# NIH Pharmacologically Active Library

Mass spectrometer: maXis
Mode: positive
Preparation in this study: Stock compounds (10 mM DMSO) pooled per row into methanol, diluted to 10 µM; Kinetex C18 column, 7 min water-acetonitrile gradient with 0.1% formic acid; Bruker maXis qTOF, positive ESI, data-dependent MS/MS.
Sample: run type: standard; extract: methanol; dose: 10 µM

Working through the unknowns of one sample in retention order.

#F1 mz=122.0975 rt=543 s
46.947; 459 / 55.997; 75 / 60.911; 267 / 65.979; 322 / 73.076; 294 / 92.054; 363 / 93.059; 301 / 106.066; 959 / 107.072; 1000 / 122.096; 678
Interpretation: Likely formula C8H11N ([M+H]+, ion C8H12N+).

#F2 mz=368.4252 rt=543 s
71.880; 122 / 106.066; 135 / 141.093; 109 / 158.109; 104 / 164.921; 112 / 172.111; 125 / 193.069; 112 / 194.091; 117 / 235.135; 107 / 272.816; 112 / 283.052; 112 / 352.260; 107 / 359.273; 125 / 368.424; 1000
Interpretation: Best ion formula, uncertain: C25H54N+.

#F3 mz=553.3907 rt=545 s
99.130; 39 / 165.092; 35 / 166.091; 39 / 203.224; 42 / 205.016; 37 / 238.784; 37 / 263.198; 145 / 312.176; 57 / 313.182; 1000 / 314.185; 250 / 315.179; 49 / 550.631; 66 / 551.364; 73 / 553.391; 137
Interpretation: Best ion formula, uncertain: C30H58NaO5S+. (p = 0.67).
Candidates for C30H58O5S [M+Na]+, with the chance of each: Didodecyl 3,3'-sulphinylbispropionate, CCCCCCCCCCCCOC(=O)CC[S+]([O-])CCC(=O)OCCCCCCCCCCCC (34%); something else (66%)

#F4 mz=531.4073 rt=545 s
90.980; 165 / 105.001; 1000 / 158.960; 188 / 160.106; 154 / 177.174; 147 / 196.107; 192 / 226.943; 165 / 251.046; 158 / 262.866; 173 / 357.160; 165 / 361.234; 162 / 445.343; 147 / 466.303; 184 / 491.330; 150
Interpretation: Best ion formula, uncertain: C30H59O5S+. Some main peaks are unassigned, so the spectrum may be mixed.

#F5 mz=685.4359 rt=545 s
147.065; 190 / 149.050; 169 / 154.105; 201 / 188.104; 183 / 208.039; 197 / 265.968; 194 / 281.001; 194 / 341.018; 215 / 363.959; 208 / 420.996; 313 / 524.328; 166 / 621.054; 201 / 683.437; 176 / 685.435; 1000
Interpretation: Best ion formula, uncertain: C42H63NaO4P+. Another ion of the same compound would help confirm this.

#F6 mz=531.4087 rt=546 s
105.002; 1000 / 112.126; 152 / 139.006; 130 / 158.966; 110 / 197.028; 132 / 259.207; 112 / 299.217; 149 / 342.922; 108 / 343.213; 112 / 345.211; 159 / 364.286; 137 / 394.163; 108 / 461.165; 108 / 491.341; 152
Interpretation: Best ion formula, uncertain: C30H59O5S+. Some main peaks are unassigned, so the spectrum may be mixed.

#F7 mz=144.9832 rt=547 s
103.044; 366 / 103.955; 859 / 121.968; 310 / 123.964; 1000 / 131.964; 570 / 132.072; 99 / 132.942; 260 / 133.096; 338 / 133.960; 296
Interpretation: Reads as inorganic or metal-containing ion. (p = 0.80)
